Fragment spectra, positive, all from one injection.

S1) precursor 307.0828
139.0390	100	C7H7O3+
163.0393	21	C9H7O3+
177.0536	12
223.0607	8	C11H11O5+
195.0640	7
131.0498	5	C9H7O+
135.0439	5	C8H7O2+
140.0446	4
153.0572	4
181.0506	3
127.0416	3
159.0414	3
133.0305	3
149.0595	3
Interpretation: [M+H]+ of C15H14O7; probably Epigallocatechin, Oc1cc(O)c2c(c1)OC(c1cc(O)c(O)c(O)c1)C(O)C2 or a near isomer. Likely class: Flavonoids. Estimated probability 0.87. Eluted at 1.4 min.
Candidates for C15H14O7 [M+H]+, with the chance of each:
Epigallocatechin, Oc1cc(O)c2c(c1)OC(c1cc(O)c(O)c(O)c1)C(O)C2: 0.44
none of these: 0.56

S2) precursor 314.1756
314.1748	100	C19H24NO3+ precursor
107.0497	34	C7H7O+
269.1169	30	C17H17O3+
237.0907	18	C16H13O2+
175.0741	15
143.0490	12	C10H7O+
211.1140	11
192.0996	11
209.0944	11
145.0649	10	C10H9O+
271.1295	9
270.1214	9
151.0736	7
149.0595	6	C9H9O2+
Interpretation: Ion formula probably C19H24NO3+. This spectrum alone may not be enough to confirm it. Estimated probability 0.76. Eluted at 2.5 min.

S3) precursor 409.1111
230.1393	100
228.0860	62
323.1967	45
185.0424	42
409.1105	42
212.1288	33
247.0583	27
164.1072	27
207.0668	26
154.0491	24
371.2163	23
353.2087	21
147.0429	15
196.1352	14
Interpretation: Composition C17H22NaO10+; not identified further. A better scan would help confirm this. Some main peaks are unassigned, so the spectrum may be mixed. Eluted at 3.1 min.

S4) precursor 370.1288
309.0759	100	C18H13O5+
279.0651	42	C17H11O4+
190.0864	23	C11H12NO2+
370.1292	21	C20H20NO6+ precursor
310.0793	19
251.0703	14	C16H11O3+
281.0803	12
321.0757	10	C19H13O5+
280.0692	9
294.0523	8
306.0523	6
277.0496	5	C17H9O4+
176.0707	5	C10H10NO2+
266.0571	5
Interpretation: [M+H]+ of C20H19NO6; a weak lead is COc1ccc2c(c1O)C(=O)OC2C1c2cc3c(cc2CCN1C)OCO3 or something close to it. Estimated probability 0.52. Eluted at 3.2 min.
Candidates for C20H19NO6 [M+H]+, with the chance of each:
COc1ccc2c(c1O)C(=O)OC2C1c2cc3c(cc2CCN1C)OCO3: 0.40
COc1c(O)ccc2c1C(=O)OC2C1c2cc3c(cc2CCN1C)OCO3: 0.04
none of these: 0.56

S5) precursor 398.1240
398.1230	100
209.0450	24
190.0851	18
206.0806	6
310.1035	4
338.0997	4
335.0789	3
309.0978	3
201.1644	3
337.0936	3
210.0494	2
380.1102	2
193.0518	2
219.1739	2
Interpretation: Unknown. Eluted at 3.2 min.

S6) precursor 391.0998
391.1002	100	C17H20NaO9+ precursor
177.0545	53	C10H9O3+
215.0536	26	C7H12NaO6+
145.0294	22	C9H5O2+
199.0356	19
373.0920	13
197.0433	9	C7H10NaO5+
178.0591	7
389.1826	6
179.0284	5
269.0354	5
211.1676	4
287.0393	4	C11H11O9+
Interpretation: [M+Na]+ of C17H20O9; best candidate, uncertain: 3-O-Feruloylquinic acid, COc1cc(C=CC(=O)OC2CC(O)(C(=O)O)CC(O)C2O)ccc1O. Likely class: Organooxygen compounds. Estimated probability 0.70. Eluted at 3.4 min.
Candidates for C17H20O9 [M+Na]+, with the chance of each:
3-O-Feruloylquinic acid, COc1cc(C=CC(=O)OC2CC(O)(C(=O)O)CC(O)C2O)ccc1O: 0.70
4-Feruloylquinic acid, COc1cc(C=CC(=O)OC2C(O)CC(O)(C(=O)O)CC2O)ccc1O: 0.09
none of these: 0.21

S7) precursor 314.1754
314.1755	100	C19H24NO3+ precursor
107.0497	61	C7H7O+
269.1172	45	C17H17O3+
143.0492	22	C10H7O+
237.0906	17	C16H13O2+
175.0748	16	C11H11O2+
209.0955	14	C15H13O+
145.0653	12	C10H9O+
192.1014	11	C11H14NO2+
137.0594	11	C8H9O2+
121.0655	11	C8H9O+
271.1315	9
270.1208	9
115.0540	7	C9H7+
Interpretation: [M]+ of C19H24NO3; a weak lead is Lotusine, COc1cc2c(cc1O)CC[N+](C)(C)C2Cc1ccc(O)cc1 or something close to it. Likely class: Isoquinolines and derivatives. Estimated probability 0.58. Eluted at 3.5 min.

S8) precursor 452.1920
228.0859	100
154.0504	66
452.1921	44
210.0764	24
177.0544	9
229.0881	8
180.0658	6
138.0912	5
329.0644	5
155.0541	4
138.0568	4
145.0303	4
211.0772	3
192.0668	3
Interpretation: Small ions: 154.0504 C7H8NO3+, 138.0912 C8H12NO+. Eluted at 3.6 min.

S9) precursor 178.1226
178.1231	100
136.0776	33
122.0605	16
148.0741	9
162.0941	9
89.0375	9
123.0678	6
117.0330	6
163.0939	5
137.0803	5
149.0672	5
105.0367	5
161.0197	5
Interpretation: Ion C11H16NO+, likely [M+H]+ of C11H15NO; structure open. Eluted at 3.6 min.

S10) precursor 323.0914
293.0807	100	C18H13O4+
323.0909	64	C19H15O5+ precursor
265.0859	60	C17H13O3+
295.0956	43
250.0612	38
292.0722	34
294.0855	26
280.0735	24	C17H12O4+•
278.0574	24	C17H10O4+•
251.0711	24	C16H11O3+
308.0664	23
265.0503	22	C16H9O4+
279.0642	22
222.0663	19
Interpretation: Ion C19H15O5+, likely [M+H]+ of C19H14O5; structure open. Estimated probability 0.77. Eluted at 3.7 min.
Candidates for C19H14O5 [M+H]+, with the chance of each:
6-(6-methoxy-1,3-benzodioxol-5-yl)benzo[f][1,3]benzodioxole, COc1cc2c(cc1-c1ccc3cc4c(cc3c1)OCO4)OCO2: 0.43
C=Cc1cc2c(cc1C#Cc1cc3c(cc1OC)OCO3)OCO2: 0.14
none of these: 0.43

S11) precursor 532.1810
338.1235	100	C16H20NO7+
320.1129	72	C16H18NO6+
177.0550	40	C10H9O3+
147.0441	21	C9H7O2+
339.1260	19
231.0905	17
176.0705	14	C10H10NO2+
514.1718	12	C26H28NO10+
321.1183	12
496.1616	12	C26H26NO9+
248.0919	11	C13H14NO4+
303.1095	10
145.0300	7
284.0940	6
Interpretation: Ion C26H30NO11+, likely [M+H]+ of C26H29NO11; structure open. Estimated probability 0.82. Eluted at 3.8 min.

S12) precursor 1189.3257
449.1080	100	C21H21O11+
287.0557	68	C15H11O6+
595.1671	41
450.1126	26
596.1669	14
288.0583	10
407.0736	6
597.1651	4
384.1441	4
451.1086	3
129.0577	2
595.0667	2
463.0921	2
Interpretation: Ion formula probably C54H61O30+. Estimated probability 0.81. Eluted at 3.8 min.
Candidates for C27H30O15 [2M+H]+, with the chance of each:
Luteolin 7-rutinoside, CC1OC(OCC2OC(Oc3cc(O)c4c(=O)cc(-c5ccc(O)c(O)c5)oc4c3)C(O)C(O)C2O)C(O)C(O)C1O: 0.09
kaempferol-3-O-rutinoside, CC1OC(OCC2OC(Oc3c(-c4ccc(O)cc4)oc4cc(O)cc(O)c4c3=O)C(O)C(O)C2O)C(O)C(O)C1O: 0.04
none of these: 0.87

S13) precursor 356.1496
338.1387	100	C20H20NO4+
322.1075	48	C19H16NO4+
304.0967	28	C19H14NO3+
323.1132	24
339.1415	20
205.0500	14	C11H9O4+
294.1126	10	C18H16NO3+
305.0999	9
336.1240	7
176.0705	7	C10H10NO2+
306.1125	5	C19H16NO3+
321.0989	4
136.0521	4
356.1494	4	C20H22NO5+ precursor
Interpretation: [M+H]+ of C20H21NO5; best candidate, uncertain: COc1ccc(C(O)c2nccc3cc(OC)c(OC)cc23)cc1OC. Estimated probability 0.54. Eluted at 3.9 min.
Candidates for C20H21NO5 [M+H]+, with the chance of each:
COc1ccc(C(O)c2nccc3cc(OC)c(OC)cc23)cc1OC: 0.54
none of these: 0.46

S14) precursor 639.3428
639.3433	100	C39H47N2O6+ precursor
206.1177	28	C12H16NO2+
204.1010	13
594.2850	7	C37H40NO6+
205.1064	5
315.0852	4
596.3001	4	C37H42NO6+
595.2887	4
433.2265	3	C27H31NO4+•
333.0573	3
207.1165	3	C16H15+
608.3007	2	C38H42NO6+
434.2292	2
597.3073	2
Interpretation: [M+H]+ of C39H46N2O6; a weak lead is Dimethylgrisabine, COc1cc2c(cc1OC)C(Cc1ccc(Oc3cc(CC4c5cc(OC)c(OC)cc5CCN4C)ccc3OC)cc1)N(C)CC2 or something close to it. Likely class: Isoquinolines and derivatives. Estimated probability 0.50. Eluted at 4.0 min.
Candidates, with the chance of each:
Dimethylgrisabine, COc1cc2c(cc1OC)C(Cc1ccc(Oc3cc(CC4c5cc(OC)c(OC)cc5CCN4C)ccc3OC)cc1)N(C)CC2 as [M+H]+: 0.21
CCOc1cc2c(cc1OC)C(Cc1ccc(Oc3cc(CC4c5cc(OC)c(OC)cc5CCN4C)ccc3O)cc1)N(C)CC2 as [M+H]+: 0.14
COc1cc2c(cc1OC)C(Cc1ccc(Oc3ccc(CC4c5cc(OC)c(OC)cc5CCN4C)cc3OC)cc1)N(C)CC2 as [M+H]+: 0.12
COc1cc2c(cc1OC)C(Cc1ccc(Oc3cc(CC4c5cc(OC)c(OC)cc5CC[N+]4(C)C)ccc3O)cc1)N(C)CC2 as [M]+: 0.07
COc1cc2c(cc1OC)C(Cc1cccc(Oc3ccc(CC4c5cc(OC)c(OC)cc5CCN4C)cc3OC)c1)N(C)CC2 as [M+H]+: 0.07
none of these: 0.39

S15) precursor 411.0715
213.0181	100
139.0386	54	C7H7O3+
409.1729	22
231.0291	22	C12H7O5+
135.0423	19
363.1313	12
163.0395	11	C9H7O3+
185.0220	10
214.0213	9
181.0511	6
111.0448	5	C6H7O2+
145.0312	5
159.0801	4
364.1432	4
Interpretation: Ion formula probably C21H15O9+. Another ion of the same compound would help confirm this. Estimated probability 0.51. Eluted at 4.1 min.

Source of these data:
Source given for the study: food metagenome
Acquired on: maXis
Setting: solid material, frozen
Material: Tea_herbal
Extract: ethanol-water (19:1)
Method: C18 reverse phase UHPLC, ESI positive, Bruker maXis impact HD
Food category: food_source_plant
Title: GFOP - Food - Beverage - Data set 1
